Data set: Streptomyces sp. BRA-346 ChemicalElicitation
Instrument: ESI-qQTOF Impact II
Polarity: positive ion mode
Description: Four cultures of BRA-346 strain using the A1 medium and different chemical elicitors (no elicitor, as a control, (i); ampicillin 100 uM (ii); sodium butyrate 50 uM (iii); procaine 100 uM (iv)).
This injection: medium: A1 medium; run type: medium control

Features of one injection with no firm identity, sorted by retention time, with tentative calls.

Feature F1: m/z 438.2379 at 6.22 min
100.1118	460	C6H14N+
120.0444	170
130.0651	97	C9H8N+
146.0596	100	C9H8NO+
158.0599	53	C10H8NO+
164.0701	184	C9H10NO2+
176.0696	247	C10H10NO2+
190.0868	72
202.0873	57
263.1745	999	C15H23N2O2+
264.1783	94
Annotation?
Likely formula C25H31N3O4 ([M+H]+, ion C25H32N3O4+). This scan alone may not settle the call. (p = 0.80)

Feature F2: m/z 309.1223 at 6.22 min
92.0520	43
100.1117	247
104.0499	160	C7H6N+
118.0663	61
120.0436	127
130.0649	350	C9H8N+
132.0444	999	C8H6NO+
133.0480	78
146.0618	118
158.0594	250	C10H8NO+
159.0641	54
164.0678	60
178.0836	192
277.0962	47	C17H13N2O2+ (CH4O lost)
291.1123	89	C18H15N2O2+ (H2O lost)
309.1212	94	C18H17N2O3+ precursor
Which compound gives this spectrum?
Likely formula C18H16N2O3 ([M+H]+, ion C18H17N2O3+). (p = 0.84)

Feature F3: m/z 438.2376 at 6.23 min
100.1120	420	C6H14N+
118.0651	44	C8H8N+
120.0440	152
130.0656	82	C9H8N+
146.0598	113	C9H8NO+
158.0591	50	C10H8NO+
164.0705	123	C9H10NO2+
176.0698	232	C10H10NO2+
190.0858	67	C11H12NO2+
202.0862	66	C12H12NO2+
263.1745	999	C15H23N2O2+
264.1771	146
Which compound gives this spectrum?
Likely formula C25H31N3O4 ([M+H]+, ion C25H32N3O4+). Likely class: Benzene and substituted derivatives. This scan alone may not settle the call. (p = 0.88)

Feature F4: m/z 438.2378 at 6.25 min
72.0813	57	C4H10N+
100.1121	776	C6H14N+
101.1147	45
118.0653	50	C8H8N+
120.0445	320
130.0653	117	C9H8N+
146.0592	214	C9H8NO+
158.0607	55
164.0706	177	C9H10NO2+
176.0703	267	C10H10NO2+
190.0856	46	C11H12NO2+
202.0878	101
263.1738	999	C15H23N2O2+
264.1775	81
What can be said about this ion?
Likely formula C25H31N3O4 ([M+H]+, ion C25H32N3O4+). Likely class: Benzene and substituted derivatives. This scan alone may not settle the call. (p = 0.86)

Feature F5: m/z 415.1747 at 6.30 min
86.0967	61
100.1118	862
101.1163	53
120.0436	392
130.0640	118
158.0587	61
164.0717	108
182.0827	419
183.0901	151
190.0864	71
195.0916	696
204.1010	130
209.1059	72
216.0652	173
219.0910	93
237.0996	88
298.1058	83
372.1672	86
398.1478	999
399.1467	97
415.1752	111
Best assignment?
Mass differences fit NH3 to 398.1478. Candidate ion formulas, none certain: C24H23N4O3+ (90% of fragment height); C21H27N4O3S+ (94% of fragment height). Top candidate: [M+H]+ of C24H22N4O3. If C24H23N4O3+: fragments: 398.1478 C24H20N3O3+, 372.1672 C23H22N3O2+, 237.0996 C15H13N2O+, 219.0910 C15H11N2+, 216.0652 C12H10NO3+, 209.1059 C14H13N2+, 204.1010 C12H14NO2+, 195.0916 C13H11N2+, 190.0864 C11H12NO2+, 183.0901 C12H11N2+, 158.0587 C10H8NO+, 130.0640 C9H8N+, 100.1118 C6H14N+, 86.0967 C5H12N+. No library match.

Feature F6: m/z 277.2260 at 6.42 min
77.0385	11	C6H5+
91.0539	85	C7H7+
93.0691	71	C7H9+
95.0485	41	C6H7O+
100.1124	21	C6H14N+
101.1072	15	C5H13N2+
103.0540	127	C8H7+
105.0440	60	C6H5N2+
120.0438	23
121.0641	181	C8H9O+
122.0667	10
130.0403	9
130.1584	24	C8H20N+
157.0721	10
157.1697	67	C9H21N2+
158.0607	8
277.2256	999	C17H29N2O+ precursor
What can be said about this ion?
Ion formula probably C17H29N2O+. (p = 0.51).
Possible structures for C17H28N2O [M+H]+ (probability): CCCCN(C=NCCc1ccc(O)cc1)CCCC (in silico): 10% | something else: 90%

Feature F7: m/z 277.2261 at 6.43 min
91.0537	77	C7H7+
92.0567	10
93.0704	44	C7H9+
94.0731	13
95.0480	12	C6H7O+
100.1119	50	C6H14N+
101.1071	13	C5H13N2+
103.0538	128	C8H7+
105.0448	67	C6H5N2+
120.0442	36
121.0646	138	C8H9O+
130.0635	16	C9H8N+
140.0484	10
157.1702	41	C9H21N2+
158.0604	15
185.0715	12
277.2264	999	C17H29N2O+ precursor
Identity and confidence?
Ion formula probably C17H29N2O+. (p = 0.51).
Possible structures for C17H28N2O [M+H]+ (probability): CCCCN(C=NCCc1ccc(O)cc1)CCCC (in silico): 10% | something else: 90%

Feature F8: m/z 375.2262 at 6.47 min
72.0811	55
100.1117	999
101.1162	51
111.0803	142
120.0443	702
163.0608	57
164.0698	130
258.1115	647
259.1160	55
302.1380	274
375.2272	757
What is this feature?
Small ions: 100.1117 C6H14N+, 72.0811 C4H10N+. Candidate ion formulas, none certain: C21H31N2O4+ (84% of fragment height). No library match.
